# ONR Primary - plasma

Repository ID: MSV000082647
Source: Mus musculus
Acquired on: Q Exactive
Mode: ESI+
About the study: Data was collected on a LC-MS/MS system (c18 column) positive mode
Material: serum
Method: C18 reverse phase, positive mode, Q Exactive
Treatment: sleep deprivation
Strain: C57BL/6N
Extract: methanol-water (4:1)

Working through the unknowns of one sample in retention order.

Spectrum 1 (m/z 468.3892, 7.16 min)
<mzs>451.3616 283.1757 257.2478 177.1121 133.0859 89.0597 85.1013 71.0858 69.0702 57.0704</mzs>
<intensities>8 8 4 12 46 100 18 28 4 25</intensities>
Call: Tentatively Hexaethylene glycol monododecyl ether, CCCCCCCCCCCCOCCOCCOCCOCCOCCOCCO or a related isomer (C24H50O7, [M+NH4]+). Likely class: Organooxygen compounds. Estimated probability 0.57.
Annotated peaks: 451.3616 = C24H51O7+ (loss of NH3) | 283.1757 = C12H27O7+ | 85.1013 = C6H13+ | 71.0858 = C5H11+ | 57.0704 = C4H9+
Candidates for C24H50O7 [M+NH4]+, with the chance of each: Hexaethylene glycol monododecyl ether, CCCCCCCCCCCCOCCOCCOCCOCCOCCOCCO, p=57% | not listed, p=43%

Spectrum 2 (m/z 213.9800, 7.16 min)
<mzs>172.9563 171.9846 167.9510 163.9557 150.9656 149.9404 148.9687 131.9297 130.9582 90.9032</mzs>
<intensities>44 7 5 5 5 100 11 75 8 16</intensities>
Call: Likely inorganic or metal-containing ion. Estimated probability 0.80.

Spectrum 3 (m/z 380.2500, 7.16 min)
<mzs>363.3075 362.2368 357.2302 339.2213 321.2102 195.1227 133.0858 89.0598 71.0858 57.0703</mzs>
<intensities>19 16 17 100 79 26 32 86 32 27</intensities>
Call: Small ions: 133.0858 C6H13O3+, 89.0598 C4H9O2+, 71.0858 C5H11+, 57.0703 C4H9+. Often a marker: 133.0858 (polyethylene glycol unit), 89.0598 (polyethylene glycol unit); isomers are possible. No confident formula. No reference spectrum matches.
